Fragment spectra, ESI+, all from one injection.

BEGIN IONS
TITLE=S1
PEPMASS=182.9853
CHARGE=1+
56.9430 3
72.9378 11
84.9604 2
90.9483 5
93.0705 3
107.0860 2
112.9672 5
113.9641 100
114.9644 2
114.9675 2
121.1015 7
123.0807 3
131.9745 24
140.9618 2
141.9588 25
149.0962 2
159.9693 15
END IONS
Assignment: Likely inorganic or metal-containing ion. Retention 2.9 min.

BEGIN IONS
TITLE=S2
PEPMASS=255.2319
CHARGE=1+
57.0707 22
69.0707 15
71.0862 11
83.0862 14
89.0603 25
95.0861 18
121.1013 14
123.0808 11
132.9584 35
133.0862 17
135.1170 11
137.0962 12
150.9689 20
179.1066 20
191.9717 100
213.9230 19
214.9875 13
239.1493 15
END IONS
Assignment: The ion is C16H31O2+. Much of the strong signal is not assigned to this ion. Retention 3.0 min.

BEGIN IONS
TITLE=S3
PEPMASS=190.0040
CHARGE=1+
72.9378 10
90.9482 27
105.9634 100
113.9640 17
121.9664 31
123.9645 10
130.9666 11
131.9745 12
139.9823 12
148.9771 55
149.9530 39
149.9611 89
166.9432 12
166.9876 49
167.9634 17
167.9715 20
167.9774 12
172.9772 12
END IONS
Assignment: Likely inorganic or metal-containing ion. Retention 3.0 min.

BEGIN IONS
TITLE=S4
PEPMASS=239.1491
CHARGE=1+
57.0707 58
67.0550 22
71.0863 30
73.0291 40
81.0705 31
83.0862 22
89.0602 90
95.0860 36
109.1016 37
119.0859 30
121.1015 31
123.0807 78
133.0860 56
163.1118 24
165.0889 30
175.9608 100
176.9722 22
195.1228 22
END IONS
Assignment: Ion formula probably C10H23O6+. This spectrum alone may not be enough to confirm it. Retention 3.1 min.
Fragment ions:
- 57.0707 C4H9+
- 67.0550 C5H7+
- 71.0863 C5H11+
- 73.0291 C3H5O2+
- 81.0705 C6H9+
- 83.0862 C6H11+
- 89.0602 C4H9O2+
- 95.0860 C7H11+
- 109.1016 C8H13+
- 119.0859 C9H11+
- 121.1015 C9H13+
- 123.0807 C8H11O+
- 133.0860 C6H13O3+
- 195.1228 C8H19O5+ (C2H4O lost)
Structure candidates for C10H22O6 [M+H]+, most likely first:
- pentaethylene glycol, OCCOCCOCCOCCOCCO 25%
- none of these 75%

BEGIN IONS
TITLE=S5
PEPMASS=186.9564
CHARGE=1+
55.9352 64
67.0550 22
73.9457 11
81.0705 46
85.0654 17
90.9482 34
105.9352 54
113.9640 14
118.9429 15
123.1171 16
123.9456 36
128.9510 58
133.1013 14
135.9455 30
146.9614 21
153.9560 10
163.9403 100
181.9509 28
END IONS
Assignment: Likely inorganic or metal-containing ion. Retention 2.9 min.

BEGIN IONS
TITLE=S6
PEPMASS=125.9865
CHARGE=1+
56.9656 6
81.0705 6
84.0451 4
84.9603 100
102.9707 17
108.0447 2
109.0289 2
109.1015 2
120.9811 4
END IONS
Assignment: Reads as calcium adduct ion (CaC3H4NO2+). Retention 3.2 min.

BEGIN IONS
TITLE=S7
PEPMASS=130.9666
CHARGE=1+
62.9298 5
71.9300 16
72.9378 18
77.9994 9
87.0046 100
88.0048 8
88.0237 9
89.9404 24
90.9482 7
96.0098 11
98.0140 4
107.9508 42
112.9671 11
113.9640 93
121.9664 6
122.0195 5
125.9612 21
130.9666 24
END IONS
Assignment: Reads as iron adduct ion (FeC2H5NO2+). This scan alone may not settle the call. Retention 2.9 min.

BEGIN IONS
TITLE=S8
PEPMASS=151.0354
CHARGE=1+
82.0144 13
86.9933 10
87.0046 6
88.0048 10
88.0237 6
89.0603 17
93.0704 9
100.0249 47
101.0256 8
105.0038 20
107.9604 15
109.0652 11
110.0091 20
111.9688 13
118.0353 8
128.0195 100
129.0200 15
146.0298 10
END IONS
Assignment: Reads as magnesium adduct ion (MgC5H7N2O2+). Retention 3.2 min.

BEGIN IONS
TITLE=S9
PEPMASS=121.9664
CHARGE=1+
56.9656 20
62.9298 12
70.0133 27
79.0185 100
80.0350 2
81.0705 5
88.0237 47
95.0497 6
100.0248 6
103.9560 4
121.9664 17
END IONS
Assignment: Unknown. Retention 3.0 min.

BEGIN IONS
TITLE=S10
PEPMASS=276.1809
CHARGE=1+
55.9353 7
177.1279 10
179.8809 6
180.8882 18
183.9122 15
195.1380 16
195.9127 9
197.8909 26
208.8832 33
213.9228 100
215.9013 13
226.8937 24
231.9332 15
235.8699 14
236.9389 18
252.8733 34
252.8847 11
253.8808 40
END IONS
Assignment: The ion is C13H26NO5+. This scan alone may not settle the call. Much of the strong signal is not assigned to this ion. Retention 3.2 min.

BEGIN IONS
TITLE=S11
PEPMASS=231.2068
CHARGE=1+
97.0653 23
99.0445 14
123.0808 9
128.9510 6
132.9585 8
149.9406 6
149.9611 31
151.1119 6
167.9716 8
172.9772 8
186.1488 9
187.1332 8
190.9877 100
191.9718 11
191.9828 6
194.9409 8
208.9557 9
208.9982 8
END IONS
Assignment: No annotation. Retention 2.9 min.

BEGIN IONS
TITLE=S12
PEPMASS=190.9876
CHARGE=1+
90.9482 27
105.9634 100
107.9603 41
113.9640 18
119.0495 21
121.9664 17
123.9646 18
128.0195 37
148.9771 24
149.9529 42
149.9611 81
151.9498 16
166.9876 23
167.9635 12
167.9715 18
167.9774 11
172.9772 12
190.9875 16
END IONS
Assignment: Likely inorganic or metal-containing ion. Retention 3.0 min.

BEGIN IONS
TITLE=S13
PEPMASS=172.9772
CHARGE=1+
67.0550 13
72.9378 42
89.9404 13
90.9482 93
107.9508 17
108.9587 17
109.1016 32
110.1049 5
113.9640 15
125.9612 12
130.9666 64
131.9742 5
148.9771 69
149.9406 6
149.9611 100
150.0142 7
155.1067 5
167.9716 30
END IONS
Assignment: Likely inorganic or metal-containing ion. Retention 2.9 min.

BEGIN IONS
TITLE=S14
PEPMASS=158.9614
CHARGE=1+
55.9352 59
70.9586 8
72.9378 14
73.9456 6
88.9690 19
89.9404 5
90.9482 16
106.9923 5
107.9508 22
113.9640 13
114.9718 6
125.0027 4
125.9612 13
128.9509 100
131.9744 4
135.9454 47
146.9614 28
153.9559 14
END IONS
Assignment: Likely inorganic or metal-containing ion. Retention 3.1 min.

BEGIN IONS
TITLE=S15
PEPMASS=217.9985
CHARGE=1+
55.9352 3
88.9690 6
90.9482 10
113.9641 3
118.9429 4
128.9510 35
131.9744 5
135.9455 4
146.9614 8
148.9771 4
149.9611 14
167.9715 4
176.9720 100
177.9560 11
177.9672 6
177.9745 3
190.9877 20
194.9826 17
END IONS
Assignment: Likely inorganic or metal-containing ion. Retention 3.0 min.

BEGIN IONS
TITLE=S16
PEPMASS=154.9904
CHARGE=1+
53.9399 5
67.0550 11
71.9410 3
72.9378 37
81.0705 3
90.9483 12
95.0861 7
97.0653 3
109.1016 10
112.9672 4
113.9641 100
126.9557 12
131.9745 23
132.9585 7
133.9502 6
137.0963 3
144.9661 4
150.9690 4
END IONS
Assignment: Likely inorganic or metal-containing ion. Retention 3.2 min.

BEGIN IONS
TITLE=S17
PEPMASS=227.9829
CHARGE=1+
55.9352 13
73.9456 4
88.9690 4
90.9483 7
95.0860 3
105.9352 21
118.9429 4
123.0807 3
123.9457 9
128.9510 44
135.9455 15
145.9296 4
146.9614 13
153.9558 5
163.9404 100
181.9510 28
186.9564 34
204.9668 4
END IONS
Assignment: Likely inorganic or metal-containing ion. Retention 3.2 min.

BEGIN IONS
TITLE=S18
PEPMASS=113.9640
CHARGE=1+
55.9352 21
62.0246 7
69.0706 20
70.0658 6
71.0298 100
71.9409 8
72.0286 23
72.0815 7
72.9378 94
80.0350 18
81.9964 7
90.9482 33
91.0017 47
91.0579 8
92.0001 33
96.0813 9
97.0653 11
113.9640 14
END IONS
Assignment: Reads as iron adduct ion (FeC2H4NO+). This scan alone may not settle the call. Retention 3.1 min.

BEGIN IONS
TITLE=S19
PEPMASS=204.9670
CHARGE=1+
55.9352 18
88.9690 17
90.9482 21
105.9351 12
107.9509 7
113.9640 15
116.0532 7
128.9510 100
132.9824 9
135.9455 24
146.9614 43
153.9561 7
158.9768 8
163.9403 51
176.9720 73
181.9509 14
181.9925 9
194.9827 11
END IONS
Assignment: Likely inorganic or metal-containing ion. Retention 3.1 min.

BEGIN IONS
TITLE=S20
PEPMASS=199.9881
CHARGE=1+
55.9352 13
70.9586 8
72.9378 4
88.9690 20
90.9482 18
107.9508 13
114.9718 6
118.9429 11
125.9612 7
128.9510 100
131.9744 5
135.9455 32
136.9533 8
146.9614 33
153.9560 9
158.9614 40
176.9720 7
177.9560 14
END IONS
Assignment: Likely inorganic or metal-containing ion. Retention 3.2 min.

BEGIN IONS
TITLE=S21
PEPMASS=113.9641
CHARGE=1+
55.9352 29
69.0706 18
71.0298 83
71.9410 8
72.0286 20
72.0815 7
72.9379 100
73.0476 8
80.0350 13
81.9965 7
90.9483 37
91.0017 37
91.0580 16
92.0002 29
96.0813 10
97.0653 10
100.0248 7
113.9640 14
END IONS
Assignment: Reads as iron adduct ion (FeC2H4NO+). This scan alone may not settle the call. Retention 2.9 min.

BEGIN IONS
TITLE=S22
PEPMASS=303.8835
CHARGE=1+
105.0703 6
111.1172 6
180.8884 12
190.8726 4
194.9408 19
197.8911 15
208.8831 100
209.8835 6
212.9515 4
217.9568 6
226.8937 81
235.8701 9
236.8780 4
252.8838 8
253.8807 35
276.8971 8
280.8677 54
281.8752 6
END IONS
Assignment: Likely inorganic or metal-containing ion. Retention 3.1 min.

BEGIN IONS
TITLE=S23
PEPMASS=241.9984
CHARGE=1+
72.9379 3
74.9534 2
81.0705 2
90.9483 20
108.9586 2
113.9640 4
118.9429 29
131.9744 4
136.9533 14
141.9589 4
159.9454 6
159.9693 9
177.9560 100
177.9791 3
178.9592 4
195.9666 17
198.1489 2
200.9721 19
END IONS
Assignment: Likely inorganic or metal-containing ion. Retention 3.1 min.

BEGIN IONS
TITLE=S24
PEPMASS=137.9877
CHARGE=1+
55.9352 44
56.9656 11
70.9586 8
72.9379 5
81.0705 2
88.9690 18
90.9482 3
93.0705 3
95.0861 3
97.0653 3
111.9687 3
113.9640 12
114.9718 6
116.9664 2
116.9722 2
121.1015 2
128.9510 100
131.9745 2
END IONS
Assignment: Likely inorganic or metal-containing ion. Retention 2.9 min.

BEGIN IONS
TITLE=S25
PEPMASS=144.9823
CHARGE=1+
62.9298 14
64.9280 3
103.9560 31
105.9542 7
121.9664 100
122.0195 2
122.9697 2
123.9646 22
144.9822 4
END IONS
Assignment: Likely inorganic or metal-containing ion. Retention 3.0 min.

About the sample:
Instrument: Q Exactive
Study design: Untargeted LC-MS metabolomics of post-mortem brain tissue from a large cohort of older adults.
Sample: run type: blank
Data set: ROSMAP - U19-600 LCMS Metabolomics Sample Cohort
Keywords: brain
